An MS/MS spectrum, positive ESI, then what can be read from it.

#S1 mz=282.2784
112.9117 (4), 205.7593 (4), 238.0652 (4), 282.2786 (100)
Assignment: Ion formula probably C18H36NO+. Retention time: 663 s.

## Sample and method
Sample origin: Mus musculus
Instrument: Q Exactive
Preparation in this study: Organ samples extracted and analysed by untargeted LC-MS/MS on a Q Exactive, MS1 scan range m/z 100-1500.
Sex: female
Project: ABX 3D Mouse Plates 22-28
Repository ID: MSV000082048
